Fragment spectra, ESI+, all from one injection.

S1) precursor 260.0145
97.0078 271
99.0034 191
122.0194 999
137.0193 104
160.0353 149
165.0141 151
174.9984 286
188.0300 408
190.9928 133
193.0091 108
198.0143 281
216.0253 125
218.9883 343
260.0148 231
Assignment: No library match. Candidate ion formulas, none certain: C7H6N3O8+ (score 0.25, explains 74%); C9H11NO4PS+ (score 0.12, explains 94%). Mass differences fit CO2 to 216.0253. Retention 15.9 min.

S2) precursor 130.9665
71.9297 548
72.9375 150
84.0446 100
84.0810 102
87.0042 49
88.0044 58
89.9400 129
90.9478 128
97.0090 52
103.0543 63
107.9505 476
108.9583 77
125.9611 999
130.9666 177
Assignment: Reads as inorganic or metal-containing ion. Retention 15.9 min.

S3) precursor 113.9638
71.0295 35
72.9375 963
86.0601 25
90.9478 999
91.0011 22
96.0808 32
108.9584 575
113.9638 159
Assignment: Likely iron adduct ion: FeC2H4NO+. Retention 15.9 min.

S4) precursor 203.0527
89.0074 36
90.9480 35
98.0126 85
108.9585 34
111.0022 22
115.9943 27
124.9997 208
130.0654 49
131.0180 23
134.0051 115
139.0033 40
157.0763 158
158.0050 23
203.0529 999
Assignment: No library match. No confident formula. Low-mass fragments fit 157.0763 C10H9N2+, 130.0654 C9H8N+. Retention 16.0 min.

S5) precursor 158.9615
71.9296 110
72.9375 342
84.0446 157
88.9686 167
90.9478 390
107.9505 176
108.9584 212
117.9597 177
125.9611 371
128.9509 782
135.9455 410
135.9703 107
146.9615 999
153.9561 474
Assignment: Reads as inorganic or metal-containing ion. Retention 16.0 min.

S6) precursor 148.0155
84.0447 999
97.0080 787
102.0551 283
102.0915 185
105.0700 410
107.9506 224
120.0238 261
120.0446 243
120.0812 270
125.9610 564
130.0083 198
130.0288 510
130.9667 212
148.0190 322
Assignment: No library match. No confident formula. Low-mass fragments fit 84.0447 C4H6NO+. Retention 16.0 min.

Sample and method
Study organism: Solanum lycopersicum
MS platform: Q Exactive
Study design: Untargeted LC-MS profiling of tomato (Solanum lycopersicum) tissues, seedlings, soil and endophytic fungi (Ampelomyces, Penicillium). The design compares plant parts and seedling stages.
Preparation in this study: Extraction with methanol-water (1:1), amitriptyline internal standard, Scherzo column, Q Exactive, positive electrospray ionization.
This injection: material: soil; extract: methanol-water (1:1); method: Scherzo column, positive ESI, Q Exactive
Title: Tomato Endophyte Positive Mode
Accession: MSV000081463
